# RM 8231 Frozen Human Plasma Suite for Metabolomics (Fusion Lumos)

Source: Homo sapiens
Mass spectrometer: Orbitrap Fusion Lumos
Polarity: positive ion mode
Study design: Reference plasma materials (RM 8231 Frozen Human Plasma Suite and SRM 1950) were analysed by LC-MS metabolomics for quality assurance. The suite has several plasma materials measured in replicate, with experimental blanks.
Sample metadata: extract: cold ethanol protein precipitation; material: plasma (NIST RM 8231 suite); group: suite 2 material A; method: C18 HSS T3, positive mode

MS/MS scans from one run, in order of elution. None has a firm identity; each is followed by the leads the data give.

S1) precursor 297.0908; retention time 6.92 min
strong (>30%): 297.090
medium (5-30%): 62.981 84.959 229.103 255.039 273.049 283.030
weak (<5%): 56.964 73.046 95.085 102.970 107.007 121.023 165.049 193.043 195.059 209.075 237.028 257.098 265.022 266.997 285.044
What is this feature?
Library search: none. Formula: undetermined. Precursor loses C5H8O4 to 165.049. Low-mass fragments fit 95.085 C7H11+.

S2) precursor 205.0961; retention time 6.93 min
strong (>30%): 84.959 98.975 118.064 [C8H8N+ (C3H5NO2 lost)] 146.059 [C9H8NO+ (C2H5NO lost)] 188.070 [C11H10NO2+ (NH3 lost)]
medium (5-30%): 56.964 79.054 [C6H7+] 81.069 [C6H9+] 91.054 [C7H7+] 93.069 [C7H9+] 102.969 105.069 [C8H9+] 107.048 [C7H7O+ (C4H6N2O lost)] 107.084 [C8H11+ (C3H2N2O2 lost)] 116.985 117.069 [C9H9+ (C2H4N2O2 lost)] 121.101 [C9H13+ (C2N2O2 lost)] 128.985 132.080 [C9H10N+ (C2H3NO2 lost)] 144.080 [C10H10N+ (CH3NO2 lost)] 158.995 177.006
Identity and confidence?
Tentatively Tryptophan, NC(Cc1c[nH]c2ccccc12)C(=O)O (C11H12N2O2, [M+H]+). Estimated probability 0.59.
Ranked candidates for C11H12N2O2 [M+H]+: Tryptophan, NC(Cc1c[nH]c2ccccc12)C(=O)O (0.59); something else (0.41)

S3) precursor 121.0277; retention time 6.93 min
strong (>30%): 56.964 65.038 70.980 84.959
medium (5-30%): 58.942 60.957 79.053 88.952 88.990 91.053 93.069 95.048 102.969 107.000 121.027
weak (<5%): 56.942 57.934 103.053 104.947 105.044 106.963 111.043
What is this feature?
Likely calcium adduct ion: CaCH9N2O2+. Estimated probability 0.55.

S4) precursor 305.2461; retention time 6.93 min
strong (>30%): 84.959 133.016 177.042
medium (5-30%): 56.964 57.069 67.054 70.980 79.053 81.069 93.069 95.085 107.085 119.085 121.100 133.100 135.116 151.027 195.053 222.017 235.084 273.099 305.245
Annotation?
Tentative composition C20H33O2+. Much of the strong signal is not assigned to this ion.

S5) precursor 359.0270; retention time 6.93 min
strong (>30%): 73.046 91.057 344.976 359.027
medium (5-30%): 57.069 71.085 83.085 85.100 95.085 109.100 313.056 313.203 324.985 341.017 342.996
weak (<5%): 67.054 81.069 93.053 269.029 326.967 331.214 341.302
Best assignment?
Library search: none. Formula: undetermined. Low-mass fragments fit 109.100 C8H13+, 95.085 C7H11+, 85.100 C6H13+, 83.085 C6H11+, 81.069 C6H9+, 71.085 C5H11+, 57.069 C4H9+.

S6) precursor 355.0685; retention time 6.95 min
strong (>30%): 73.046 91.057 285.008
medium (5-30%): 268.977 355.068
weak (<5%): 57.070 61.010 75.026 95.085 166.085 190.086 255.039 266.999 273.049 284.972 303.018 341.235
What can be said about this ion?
Likely siloxane background ion. Estimated probability 0.95.

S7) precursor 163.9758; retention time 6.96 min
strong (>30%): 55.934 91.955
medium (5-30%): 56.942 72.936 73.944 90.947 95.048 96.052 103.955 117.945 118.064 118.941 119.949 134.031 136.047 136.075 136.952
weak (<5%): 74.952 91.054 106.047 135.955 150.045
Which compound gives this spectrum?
Likely inorganic or metal-containing ion. Estimated probability 0.80.

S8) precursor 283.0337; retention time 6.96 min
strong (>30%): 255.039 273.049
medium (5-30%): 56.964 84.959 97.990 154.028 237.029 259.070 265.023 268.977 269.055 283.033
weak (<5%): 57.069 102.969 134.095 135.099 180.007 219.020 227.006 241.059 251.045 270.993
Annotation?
Likely calcium adduct ion: CaC8H11N4O5+. Estimated probability 0.64.
